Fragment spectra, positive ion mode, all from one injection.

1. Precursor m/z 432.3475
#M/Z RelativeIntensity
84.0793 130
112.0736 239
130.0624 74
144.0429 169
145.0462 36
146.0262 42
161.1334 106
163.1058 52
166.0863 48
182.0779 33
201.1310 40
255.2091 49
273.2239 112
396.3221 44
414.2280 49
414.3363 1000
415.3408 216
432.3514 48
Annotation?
Ion formula C27H46NO3+; adduct and structure open. This scan alone may not settle the call. Confidence 0.97. It comes off at 3.1 min.
Peak formulas, by exact mass: 414.3363 C27H44NO2+ loss of H2O | 255.2091 C19H27+ | 166.0863 C9H12NO2+

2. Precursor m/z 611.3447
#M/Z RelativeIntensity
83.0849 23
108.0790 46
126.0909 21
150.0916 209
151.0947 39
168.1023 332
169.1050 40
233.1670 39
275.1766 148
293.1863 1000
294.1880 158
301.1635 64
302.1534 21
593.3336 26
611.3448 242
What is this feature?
Ion formula probably C33H47N4O7+. Likely class: Tetrapyrroles and derivatives. Confidence 0.85. It comes off at 3.2 min.
Peak formulas, by exact mass: 611.3448 precursor | 293.1863 C16H25N2O3+ | 168.1023 C9H14NO2+ | 150.0916 C9H12NO+

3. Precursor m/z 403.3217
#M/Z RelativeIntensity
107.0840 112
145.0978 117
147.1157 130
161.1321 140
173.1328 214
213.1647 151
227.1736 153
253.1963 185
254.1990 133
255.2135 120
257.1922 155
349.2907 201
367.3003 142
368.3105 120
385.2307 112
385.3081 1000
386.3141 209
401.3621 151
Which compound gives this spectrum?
Ion formula C26H43O3+; adduct and structure open. It comes off at 3.4 min.

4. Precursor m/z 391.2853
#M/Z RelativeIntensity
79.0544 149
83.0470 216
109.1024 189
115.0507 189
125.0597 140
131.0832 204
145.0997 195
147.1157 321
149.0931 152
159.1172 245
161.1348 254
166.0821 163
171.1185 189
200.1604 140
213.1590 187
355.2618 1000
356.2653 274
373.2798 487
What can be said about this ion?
Ion formula C24H39O4+; adduct and structure open. It comes off at 3.1 min.

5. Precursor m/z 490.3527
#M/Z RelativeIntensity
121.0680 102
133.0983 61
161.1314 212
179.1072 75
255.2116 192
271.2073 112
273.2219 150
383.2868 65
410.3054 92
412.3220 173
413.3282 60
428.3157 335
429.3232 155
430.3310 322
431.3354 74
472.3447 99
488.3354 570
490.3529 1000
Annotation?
C29H48NO5+; most likely C29H47NO5 as [M+H]+. No structure assigned. Likely class: Steroids and steroid derivatives. Confidence 0.88. It comes off at 3.3 min.
Peak formulas, by exact mass: 490.3529 precursor | 430.3310 C27H44NO3+ loss of C2H4O2 | 429.3232 C27H43NO3+• | 428.3157 C27H42NO3+ loss of C2H6O2 | 412.3220 C27H42NO2+ loss of C2H6O3 | 410.3054 C27H40NO2+ loss of C2H8O3 | 273.2219 C19H29O+ | 255.2116 C19H27+ | 179.1072 C11H15O2+ | 161.1314 C12H17+

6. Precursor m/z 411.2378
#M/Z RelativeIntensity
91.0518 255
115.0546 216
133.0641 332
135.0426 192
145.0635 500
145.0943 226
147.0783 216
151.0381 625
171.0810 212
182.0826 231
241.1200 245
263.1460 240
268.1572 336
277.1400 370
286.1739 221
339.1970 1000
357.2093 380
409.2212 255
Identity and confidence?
Low-mass fragments fit 115.0546 C9H7+. Formula: undetermined. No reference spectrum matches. It comes off at 3.1 min.

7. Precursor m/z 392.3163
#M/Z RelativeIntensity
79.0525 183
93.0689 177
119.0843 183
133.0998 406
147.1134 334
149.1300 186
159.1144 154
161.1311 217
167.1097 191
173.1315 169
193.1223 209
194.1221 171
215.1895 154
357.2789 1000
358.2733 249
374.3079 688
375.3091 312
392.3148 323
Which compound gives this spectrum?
C24H42NO3+; most likely C24H41NO3 as [M+H]+. No structure assigned. It comes off at 3.2 min.

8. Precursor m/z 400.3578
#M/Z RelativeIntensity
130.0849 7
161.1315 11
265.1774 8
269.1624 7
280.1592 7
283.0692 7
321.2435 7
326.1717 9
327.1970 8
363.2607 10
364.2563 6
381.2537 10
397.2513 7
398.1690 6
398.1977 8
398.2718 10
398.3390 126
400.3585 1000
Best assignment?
Ion formula probably C27H46NO+. This scan alone may not settle the call. It comes off at 3.3 min.

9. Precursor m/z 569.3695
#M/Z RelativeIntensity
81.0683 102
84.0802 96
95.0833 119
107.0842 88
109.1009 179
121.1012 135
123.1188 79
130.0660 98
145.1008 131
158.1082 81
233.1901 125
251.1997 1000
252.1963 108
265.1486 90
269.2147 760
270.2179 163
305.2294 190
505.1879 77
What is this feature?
Low-mass fragments fit 145.1008 C11H13+, 121.1012 C9H13+, 109.1009 C8H13+, 84.0802 C5H10N+. Formula: undetermined. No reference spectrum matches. It comes off at 3.1 min.

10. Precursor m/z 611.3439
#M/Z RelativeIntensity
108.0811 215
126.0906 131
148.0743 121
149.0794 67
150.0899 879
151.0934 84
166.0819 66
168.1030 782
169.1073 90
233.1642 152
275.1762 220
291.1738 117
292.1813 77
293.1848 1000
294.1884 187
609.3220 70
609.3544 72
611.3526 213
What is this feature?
C33H47N4O7+; most likely C33H46N4O7 as [M+H]+. No structure assigned. Likely class: Tetrapyrroles and derivatives. This scan alone may not settle the call. Confidence 0.79. It comes off at 3.2 min.
Peak formulas, by exact mass: 293.1848 C16H25N2O3+ | 291.1738 C21H23O+ | 275.1762 C16H23N2O2+ | 233.1642 C14H21N2O+ | 166.0819 C4H12N3O4+ | 126.0906 C7H12NO+ | 108.0811 C7H10N+

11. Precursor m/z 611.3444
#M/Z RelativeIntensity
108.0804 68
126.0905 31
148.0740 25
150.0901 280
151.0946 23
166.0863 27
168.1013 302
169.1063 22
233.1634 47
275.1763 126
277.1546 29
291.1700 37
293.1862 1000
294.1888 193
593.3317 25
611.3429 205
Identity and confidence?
Ion formula probably C33H47N4O7+. Likely class: Tetrapyrroles and derivatives. Confidence 0.85. It comes off at 3.2 min.
Peak formulas, by exact mass: 611.3429 precursor | 293.1862 C16H25N2O3+ | 275.1763 C16H23N2O2+ | 233.1634 C14H21N2O+ | 168.1013 C9H14NO2+ | 150.0901 C9H12NO+ | 108.0804 C7H10N+

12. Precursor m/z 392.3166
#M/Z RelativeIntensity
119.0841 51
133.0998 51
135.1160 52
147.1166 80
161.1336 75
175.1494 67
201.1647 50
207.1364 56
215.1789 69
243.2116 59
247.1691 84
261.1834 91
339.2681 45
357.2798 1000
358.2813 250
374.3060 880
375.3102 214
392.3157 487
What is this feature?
[M+H]+ of C24H41NO3; a weak lead is CC(CCC(=O)O)C1CCC2C3C(O)CC4CC(N)CCC4(C)C3CCC12C or something close to it. Likely class: Steroids and steroid derivatives. Confidence 0.50. It comes off at 3.2 min.
Peak formulas, by exact mass: 392.3157 precursor | 374.3060 C24H40NO2+ loss of H2O | 357.2798 C24H37O2+ loss of H2O + NH3 | 339.2681 C24H35O+ loss of 2 H2O + NH3 | 261.1834 C17H25O2+ | 247.1691 C16H23O2+ | 243.2116 C18H27+ | 215.1789 C16H23+ | 207.1364 C13H19O2+ | 147.1166 C11H15+ | 135.1160 C10H15+ | 133.0998 C10H13+
Chance of each structure for C24H41NO3 [M+H]+: 11% CC(CCC(=O)O)C1CCC2C3C(O)CC4CC(N)CCC4(C)C3CCC12C | 8% CC(CCC(=O)O)C1CCC2C3CCC4CC(N)CCC4(C)C3CC(O)C12C | 81% none of these

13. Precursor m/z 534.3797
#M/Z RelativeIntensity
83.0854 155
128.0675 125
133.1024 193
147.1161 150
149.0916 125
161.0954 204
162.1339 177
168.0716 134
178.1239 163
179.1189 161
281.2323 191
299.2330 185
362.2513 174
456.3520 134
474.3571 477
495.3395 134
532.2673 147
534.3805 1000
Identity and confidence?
Ion formula probably C31H52NO6+. It comes off at 3.1 min.

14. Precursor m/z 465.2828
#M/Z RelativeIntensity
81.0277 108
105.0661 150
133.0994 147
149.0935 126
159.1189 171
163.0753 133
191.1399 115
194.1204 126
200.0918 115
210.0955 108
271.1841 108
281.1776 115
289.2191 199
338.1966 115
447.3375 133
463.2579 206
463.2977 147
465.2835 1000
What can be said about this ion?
Ion formula probably C26H41O7+. This scan alone may not settle the call. Much of the strong signal is not assigned to this ion. It comes off at 3.3 min.

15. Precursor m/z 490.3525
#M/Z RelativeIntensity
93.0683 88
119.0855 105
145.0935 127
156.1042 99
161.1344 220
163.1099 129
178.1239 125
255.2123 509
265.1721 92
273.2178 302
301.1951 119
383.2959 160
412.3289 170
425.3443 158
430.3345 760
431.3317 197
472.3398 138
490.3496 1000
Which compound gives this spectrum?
Ion formula probably C29H48NO5+. This scan alone may not settle the call. It comes off at 3.4 min.

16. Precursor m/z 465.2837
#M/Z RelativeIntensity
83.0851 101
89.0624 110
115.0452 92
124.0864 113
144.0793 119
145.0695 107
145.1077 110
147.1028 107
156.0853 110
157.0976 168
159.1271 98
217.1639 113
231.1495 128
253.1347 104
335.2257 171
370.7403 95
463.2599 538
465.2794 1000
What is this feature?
Low-mass fragments fit 145.1077 C5H13N4O+, 83.0851 C6H11+. Formula: undetermined. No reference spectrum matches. It comes off at 3.4 min.

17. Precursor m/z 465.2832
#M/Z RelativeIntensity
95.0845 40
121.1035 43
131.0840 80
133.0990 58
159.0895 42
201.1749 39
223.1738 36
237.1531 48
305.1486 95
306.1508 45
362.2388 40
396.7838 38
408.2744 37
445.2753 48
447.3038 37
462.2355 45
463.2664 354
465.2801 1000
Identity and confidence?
Ion formula probably C26H41O7+. This scan alone may not settle the call. It comes off at 3.4 min.

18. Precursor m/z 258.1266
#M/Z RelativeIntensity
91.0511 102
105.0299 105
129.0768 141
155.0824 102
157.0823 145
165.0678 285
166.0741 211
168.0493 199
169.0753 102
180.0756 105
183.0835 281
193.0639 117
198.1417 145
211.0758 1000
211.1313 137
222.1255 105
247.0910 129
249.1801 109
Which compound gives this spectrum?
Formula: undetermined. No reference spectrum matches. It comes off at 3.2 min.

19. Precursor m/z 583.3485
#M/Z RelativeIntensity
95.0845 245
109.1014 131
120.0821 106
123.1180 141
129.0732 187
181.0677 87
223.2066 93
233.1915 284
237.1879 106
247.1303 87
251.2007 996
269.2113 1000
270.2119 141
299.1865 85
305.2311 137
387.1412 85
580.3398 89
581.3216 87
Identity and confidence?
Low-mass fragments fit 109.1014 C8H13+, 95.0845 C7H11+. Formula: undetermined. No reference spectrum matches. It comes off at 3.1 min.

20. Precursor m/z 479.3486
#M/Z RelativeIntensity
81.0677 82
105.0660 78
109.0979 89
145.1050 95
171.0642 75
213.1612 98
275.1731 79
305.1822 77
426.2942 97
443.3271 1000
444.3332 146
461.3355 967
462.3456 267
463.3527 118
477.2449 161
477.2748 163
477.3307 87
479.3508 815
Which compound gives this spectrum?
Precursor loses H2O to 461.3355, 2 H2O to 443.3271. Candidate ion formulas, none certain: C27H47N2O5+, score 0.49. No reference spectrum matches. It comes off at 3.2 min.

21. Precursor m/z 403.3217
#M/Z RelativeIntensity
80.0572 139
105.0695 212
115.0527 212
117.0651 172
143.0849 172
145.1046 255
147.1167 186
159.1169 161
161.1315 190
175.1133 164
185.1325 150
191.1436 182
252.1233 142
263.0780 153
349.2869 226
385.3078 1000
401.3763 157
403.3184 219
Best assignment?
Ion formula probably C26H43O3+. It comes off at 3.4 min.

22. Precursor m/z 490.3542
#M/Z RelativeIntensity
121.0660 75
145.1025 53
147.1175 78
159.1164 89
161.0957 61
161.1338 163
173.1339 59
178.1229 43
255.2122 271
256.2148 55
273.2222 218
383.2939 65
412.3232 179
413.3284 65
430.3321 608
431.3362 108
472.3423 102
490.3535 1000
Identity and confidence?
C29H48NO5+; most likely C29H47NO5 as [M+H]+. No structure assigned. Likely class: Steroids and steroid derivatives. This scan alone may not settle the call. Confidence 0.86. It comes off at 3.4 min.
Peak formulas, by exact mass: 490.3535 precursor | 472.3423 C29H46NO4+ loss of H2O | 430.3321 C27H44NO3+ loss of C2H4O2 | 383.2939 C26H39O2+ | 273.2222 C19H29O+ | 178.1229 C11H16NO+ | 161.0957 C11H13O+ | 159.1164 C12H15+
Chance of each structure for C29H47NO5 [M+H]+: 12% CC(=O)OC1CC(CO)CNC12OC1CC3C4CCC5CC(O)CCC5(C)C4CCC3(C)C1C2C (in silico) | 3% CC(=O)OC1CCC2(C)C(CCC3C2CCC2(C)C3CC3OC4(NCC(CO)CC4O)C(C)C32)C1 (in silico) | 85% none of these

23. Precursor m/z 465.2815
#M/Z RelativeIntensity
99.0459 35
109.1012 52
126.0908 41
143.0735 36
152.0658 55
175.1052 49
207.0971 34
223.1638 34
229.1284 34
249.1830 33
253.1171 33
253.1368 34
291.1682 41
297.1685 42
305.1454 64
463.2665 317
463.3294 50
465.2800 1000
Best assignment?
Ion formula probably C26H41O7+. This scan alone may not settle the call. It comes off at 3.4 min.

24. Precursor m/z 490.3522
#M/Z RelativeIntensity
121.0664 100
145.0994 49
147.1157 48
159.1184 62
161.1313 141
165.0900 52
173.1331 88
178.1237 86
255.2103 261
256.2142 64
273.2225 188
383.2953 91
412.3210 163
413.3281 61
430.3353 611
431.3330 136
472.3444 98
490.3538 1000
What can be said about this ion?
Ion formula C29H48NO5+; adduct and structure open. This scan alone may not settle the call. It comes off at 3.4 min.

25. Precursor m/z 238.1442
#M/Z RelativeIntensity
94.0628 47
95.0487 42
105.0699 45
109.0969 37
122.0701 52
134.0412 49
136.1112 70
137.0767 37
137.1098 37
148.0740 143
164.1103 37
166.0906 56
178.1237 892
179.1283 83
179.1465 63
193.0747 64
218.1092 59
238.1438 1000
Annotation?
Ion formula C13H20NO3+; adduct and structure open. This scan alone may not settle the call. It comes off at 3.4 min.

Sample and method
Sample origin: Homo sapiens
Acquired on: maXis
Sample metadata: extract: methanol-water (1:1); material: feces; clinical group: liver cirrhosis; method: reverse phase C18, ESI positive, maXis II
Title: twin study
